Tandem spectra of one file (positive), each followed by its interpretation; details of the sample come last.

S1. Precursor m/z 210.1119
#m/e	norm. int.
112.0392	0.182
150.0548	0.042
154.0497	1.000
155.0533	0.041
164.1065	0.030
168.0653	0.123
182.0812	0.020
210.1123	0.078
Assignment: Assigned ions: 168.0653 C8H10NO3+, 154.0497 C7H8NO3+, 150.0548 C8H8NO2+, 112.0392 C5H6NO2+. Ion C11H16NO3+, likely [M+H]+ of C11H15NO3; structure open. Eluted at 237 s.

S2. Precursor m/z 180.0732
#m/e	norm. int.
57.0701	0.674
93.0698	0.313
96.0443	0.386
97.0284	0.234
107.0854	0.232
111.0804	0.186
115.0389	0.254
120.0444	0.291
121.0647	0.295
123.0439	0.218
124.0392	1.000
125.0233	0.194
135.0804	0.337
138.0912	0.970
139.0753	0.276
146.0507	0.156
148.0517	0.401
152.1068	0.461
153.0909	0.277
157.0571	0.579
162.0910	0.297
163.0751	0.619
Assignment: Small ions: 97.0284 C5H5O2+, 96.0443 C5H6NO+, 57.0701 C4H9+. Eluted at 237 s.

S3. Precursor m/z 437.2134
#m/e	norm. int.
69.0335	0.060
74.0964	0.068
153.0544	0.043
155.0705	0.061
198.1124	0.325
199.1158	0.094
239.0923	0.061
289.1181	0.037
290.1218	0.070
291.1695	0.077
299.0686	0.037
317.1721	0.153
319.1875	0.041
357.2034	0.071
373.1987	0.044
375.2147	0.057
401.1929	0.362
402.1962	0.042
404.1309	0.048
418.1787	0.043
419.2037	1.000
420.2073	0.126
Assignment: Neutral losses: H2O to 419.2037, 2 H2O to 401.1929. Small ions: 155.0705 C8H11O3+, 74.0964 C4H12N+, 69.0335 C4H5O+. Eluted at 236 s.

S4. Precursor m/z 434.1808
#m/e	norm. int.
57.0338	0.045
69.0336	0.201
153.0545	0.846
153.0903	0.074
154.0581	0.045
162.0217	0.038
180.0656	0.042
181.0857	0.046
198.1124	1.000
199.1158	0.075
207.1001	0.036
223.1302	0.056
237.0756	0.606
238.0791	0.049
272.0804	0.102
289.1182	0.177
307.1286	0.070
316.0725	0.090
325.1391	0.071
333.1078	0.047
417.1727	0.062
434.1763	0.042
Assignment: Assigned ions: 237.0756 C12H13O5+, 198.1124 C10H16NO3+, 181.0857 C10H13O3+, 153.0903 C9H13O2+, 153.0545 C8H9O3+, 69.0336 C4H5O+. Best ion formula, uncertain: C22H28NO8+. Eluted at 235 s.

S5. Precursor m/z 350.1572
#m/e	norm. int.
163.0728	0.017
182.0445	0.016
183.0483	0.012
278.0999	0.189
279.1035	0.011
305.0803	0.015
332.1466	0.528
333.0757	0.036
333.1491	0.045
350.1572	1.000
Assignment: Assigned ions: 332.1466 C16H23NNaO5+, 278.0999 C12H17NNaO5+. Ion C16H25NNaO6+, likely [M+Na]+ of C16H25NO6; structure open. Eluted at 233 s.

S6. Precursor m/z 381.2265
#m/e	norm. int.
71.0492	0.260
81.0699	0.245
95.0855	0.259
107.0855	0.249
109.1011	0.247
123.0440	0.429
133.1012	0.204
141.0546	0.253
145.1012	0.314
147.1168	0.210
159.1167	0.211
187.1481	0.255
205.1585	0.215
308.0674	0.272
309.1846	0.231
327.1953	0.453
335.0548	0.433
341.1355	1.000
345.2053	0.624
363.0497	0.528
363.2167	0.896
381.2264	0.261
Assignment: Reads as metal adduct ion. Eluted at 234 s.

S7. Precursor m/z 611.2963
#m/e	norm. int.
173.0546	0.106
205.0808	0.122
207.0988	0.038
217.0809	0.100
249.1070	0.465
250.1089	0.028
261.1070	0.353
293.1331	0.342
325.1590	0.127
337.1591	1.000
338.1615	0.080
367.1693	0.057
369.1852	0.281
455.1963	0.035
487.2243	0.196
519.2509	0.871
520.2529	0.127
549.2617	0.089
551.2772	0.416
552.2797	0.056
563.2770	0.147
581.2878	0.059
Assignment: Unassigned. Eluted at 237 s.

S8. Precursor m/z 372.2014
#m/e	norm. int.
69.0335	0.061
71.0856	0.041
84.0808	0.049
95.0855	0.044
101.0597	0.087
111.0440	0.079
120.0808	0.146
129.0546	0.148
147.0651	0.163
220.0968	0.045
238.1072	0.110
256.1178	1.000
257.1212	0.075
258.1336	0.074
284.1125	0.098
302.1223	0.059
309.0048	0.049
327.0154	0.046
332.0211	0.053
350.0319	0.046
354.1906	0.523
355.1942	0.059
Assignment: Ion formula C18H30NO7+; adduct and structure open. A better scan would help confirm this. Eluted at 232 s.

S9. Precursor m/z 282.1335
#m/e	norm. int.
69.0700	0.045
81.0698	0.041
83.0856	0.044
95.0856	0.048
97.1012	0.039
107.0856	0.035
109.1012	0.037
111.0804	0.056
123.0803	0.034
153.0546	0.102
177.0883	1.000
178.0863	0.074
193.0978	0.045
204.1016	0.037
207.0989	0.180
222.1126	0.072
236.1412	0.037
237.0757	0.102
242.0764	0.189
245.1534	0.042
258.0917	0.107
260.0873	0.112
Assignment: Main product ions: 237.0757 C12H13O5+, 153.0546 C8H9O3+. Best ion formula, uncertain: C14H20NO5+. Much of the strong signal is not assigned to this ion. Eluted at 240 s.

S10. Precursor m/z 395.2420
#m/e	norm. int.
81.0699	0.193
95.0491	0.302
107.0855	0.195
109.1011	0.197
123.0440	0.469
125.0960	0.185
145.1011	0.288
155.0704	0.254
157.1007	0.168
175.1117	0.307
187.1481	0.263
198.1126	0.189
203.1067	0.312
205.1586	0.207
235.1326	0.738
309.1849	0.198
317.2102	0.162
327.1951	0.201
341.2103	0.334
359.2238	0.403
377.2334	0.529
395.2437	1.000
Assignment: Peaks explained: 235.1326 C14H19O3+, 123.0440 C7H7O2+. Best ion formula, uncertain: C22H35O6+. Eluted at 241 s.

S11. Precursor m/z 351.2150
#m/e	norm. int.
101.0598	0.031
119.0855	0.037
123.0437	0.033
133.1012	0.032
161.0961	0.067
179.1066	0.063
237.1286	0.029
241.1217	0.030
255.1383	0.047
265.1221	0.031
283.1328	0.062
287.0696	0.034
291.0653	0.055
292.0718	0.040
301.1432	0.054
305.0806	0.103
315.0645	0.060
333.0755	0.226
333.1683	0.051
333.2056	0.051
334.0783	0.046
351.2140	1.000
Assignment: Peaks explained: 179.1066 C11H15O2+, 161.0961 C11H13O+. Ion C18H32NaO5+, likely [M+Na]+ of C18H32O5; structure open. Eluted at 239 s.

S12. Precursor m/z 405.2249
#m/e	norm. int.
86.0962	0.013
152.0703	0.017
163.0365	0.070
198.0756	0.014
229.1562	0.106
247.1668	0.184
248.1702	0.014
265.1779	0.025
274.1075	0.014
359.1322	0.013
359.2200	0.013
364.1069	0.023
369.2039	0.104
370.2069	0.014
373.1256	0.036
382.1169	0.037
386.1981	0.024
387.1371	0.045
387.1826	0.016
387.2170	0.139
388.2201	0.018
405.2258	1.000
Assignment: Peaks explained: 265.1779 C14H26NaO3+, 247.1668 C14H24NaO2+, 229.1562 C14H22NaO+, 163.0365 C7H8NaO3+. Ion C21H34NaO6+, likely [M+Na]+ of C21H34O6; structure open. Eluted at 239 s.

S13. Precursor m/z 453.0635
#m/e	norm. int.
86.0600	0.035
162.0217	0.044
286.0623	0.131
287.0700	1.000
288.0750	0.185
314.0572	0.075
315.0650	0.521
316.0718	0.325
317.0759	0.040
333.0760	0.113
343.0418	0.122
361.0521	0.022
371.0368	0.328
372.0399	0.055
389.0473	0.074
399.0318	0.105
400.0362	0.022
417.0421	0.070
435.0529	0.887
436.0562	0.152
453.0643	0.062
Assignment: Peaks explained: 435.0529 C23H15O7S+, 315.0650 C20H11O4+, 287.0700 C19H11O3+. Ion C23H17O8S+, likely [M+H]+ of C23H16O8S; structure open. Eluted at 233 s.

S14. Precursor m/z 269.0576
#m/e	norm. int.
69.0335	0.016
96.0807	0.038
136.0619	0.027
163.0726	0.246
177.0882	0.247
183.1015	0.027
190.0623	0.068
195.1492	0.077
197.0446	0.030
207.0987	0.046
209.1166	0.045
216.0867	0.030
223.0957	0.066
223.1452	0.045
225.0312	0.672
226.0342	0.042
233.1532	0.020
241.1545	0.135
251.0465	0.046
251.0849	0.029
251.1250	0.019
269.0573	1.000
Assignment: Fragment formulas: 251.0465 C13H12ClO3+, 225.0312 C11H10ClO3+. Best ion formula, uncertain: C13H14ClO4+. Eluted at 236 s.
Structure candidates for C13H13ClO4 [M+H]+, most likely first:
- Cc1cc(O)c2c(=O)cc(CC(C)O)oc2c1Cl 0.18
- Cc1cc(O)c(Cl)c2oc(CC(C)O)cc(=O)c12 (in silico) 0.04
- Cc1c(Cl)c(O)cc2oc(CC(C)O)cc(=O)c12 (in silico) 0.03
- something else 0.75

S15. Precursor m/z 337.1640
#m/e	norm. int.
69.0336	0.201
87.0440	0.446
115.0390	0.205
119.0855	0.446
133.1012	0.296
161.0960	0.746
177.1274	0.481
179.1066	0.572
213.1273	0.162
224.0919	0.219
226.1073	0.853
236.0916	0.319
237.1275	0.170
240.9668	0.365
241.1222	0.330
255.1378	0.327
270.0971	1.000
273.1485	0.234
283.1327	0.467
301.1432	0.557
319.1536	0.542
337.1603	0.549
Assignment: Neutral losses: H2O to 319.1536, 2 H2O to 301.1432, 3 H2O to 283.1327, CH2O2 + H2O to 273.1485. Small ions: 133.1012 C10H13+, 119.0855 C9H11+, 87.0440 C4H7O2+. Eluted at 239 s.

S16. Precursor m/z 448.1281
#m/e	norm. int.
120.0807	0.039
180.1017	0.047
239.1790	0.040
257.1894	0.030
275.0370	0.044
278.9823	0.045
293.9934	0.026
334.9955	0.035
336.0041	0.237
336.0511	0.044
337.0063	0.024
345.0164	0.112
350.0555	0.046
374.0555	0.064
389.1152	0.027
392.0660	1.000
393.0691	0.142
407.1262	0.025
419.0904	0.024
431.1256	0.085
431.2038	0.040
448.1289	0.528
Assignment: Reads as metal adduct ion. Eluted at 238 s.

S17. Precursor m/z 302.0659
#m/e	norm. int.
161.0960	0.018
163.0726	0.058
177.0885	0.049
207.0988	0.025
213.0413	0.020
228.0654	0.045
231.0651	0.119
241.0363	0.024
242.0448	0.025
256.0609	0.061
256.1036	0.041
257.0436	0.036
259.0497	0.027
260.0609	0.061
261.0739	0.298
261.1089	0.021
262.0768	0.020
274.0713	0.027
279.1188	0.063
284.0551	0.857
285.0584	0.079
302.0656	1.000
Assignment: Ion C15H12NO6+, likely [M+H]+ of C15H11NO6; structure open. A better scan would help confirm this. Eluted at 238 s.

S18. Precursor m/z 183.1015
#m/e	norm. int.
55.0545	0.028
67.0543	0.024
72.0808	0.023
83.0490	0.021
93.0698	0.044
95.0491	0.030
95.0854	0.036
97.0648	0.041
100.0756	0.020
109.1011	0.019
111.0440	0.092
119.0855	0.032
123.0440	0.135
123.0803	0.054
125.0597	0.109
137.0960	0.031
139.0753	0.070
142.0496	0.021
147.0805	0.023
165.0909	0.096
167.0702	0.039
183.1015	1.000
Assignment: Assigned ions: 165.0909 C10H13O2+, 139.0753 C8H11O2+, 125.0597 C7H9O2+, 123.0803 C8H11O+, 123.0440 C7H7O2+, 111.0440 C6H7O2+. Ion C10H15O3+, likely [M+H]+ of C10H14O3; structure open. Eluted at 238 s.

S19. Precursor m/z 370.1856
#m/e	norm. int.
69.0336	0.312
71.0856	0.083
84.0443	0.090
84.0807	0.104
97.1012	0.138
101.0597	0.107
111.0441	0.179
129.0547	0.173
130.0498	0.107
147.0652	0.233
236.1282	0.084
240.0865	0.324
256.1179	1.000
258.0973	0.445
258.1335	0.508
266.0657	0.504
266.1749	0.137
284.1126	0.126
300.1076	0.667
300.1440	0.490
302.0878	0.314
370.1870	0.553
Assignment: Ion formula C18H28NO7+; adduct and structure open. A better scan would help confirm this. Eluted at 240 s.

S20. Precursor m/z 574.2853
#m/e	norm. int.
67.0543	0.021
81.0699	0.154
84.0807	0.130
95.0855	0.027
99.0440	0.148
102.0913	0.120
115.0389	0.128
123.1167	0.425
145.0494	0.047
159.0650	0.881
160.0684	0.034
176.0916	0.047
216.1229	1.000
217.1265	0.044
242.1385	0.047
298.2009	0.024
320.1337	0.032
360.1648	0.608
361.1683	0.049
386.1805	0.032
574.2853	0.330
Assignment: Main product ions: 360.1648 C16H26NO8+, 216.1229 C10H18NO4+, 159.0650 C7H11O4+, 123.1167 C9H15+. Best ion formula, uncertain: C27H44NO12+. Eluted at 238 s.

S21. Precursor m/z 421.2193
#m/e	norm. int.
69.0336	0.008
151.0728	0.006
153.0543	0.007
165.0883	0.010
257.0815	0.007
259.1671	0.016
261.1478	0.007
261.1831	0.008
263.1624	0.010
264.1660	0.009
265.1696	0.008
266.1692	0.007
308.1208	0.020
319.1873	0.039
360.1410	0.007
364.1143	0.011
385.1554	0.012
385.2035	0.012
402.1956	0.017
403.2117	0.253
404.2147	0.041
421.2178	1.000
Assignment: Ion formula C21H34NaO7+; adduct and structure open. A better scan would help confirm this. Eluted at 234 s.

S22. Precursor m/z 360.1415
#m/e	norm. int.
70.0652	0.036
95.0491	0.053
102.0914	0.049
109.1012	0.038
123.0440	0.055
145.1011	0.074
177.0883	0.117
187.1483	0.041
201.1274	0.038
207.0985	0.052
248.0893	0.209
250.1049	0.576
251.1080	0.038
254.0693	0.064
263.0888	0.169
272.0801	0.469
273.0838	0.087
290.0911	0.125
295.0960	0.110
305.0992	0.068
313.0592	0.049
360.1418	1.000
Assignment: Formula candidates: C17H23NNaO6+ (score 0.09, explains 80%). Small ions: 145.1011 C11H13+, 123.0440 C7H7O2+, 95.0491 C6H7O+. Eluted at 237 s.

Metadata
Sample origin: Alternaria
Mass spectrometer: Q Exactive
Preparation in this study: 3 weeks solid Cheerios culture, ethyl acetate extraction, resuspended in 9:1 methanol-water with sulfadimethoxine; Vanquish C18 (Kinetex) reverse phase, Q Exactive Plus, positive ESI.
Time: 3 weeks
Extract: ethyl acetate
Method: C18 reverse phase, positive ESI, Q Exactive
Material: fungal culture extract
Title: Chemical and Genetic Fungal Diversity
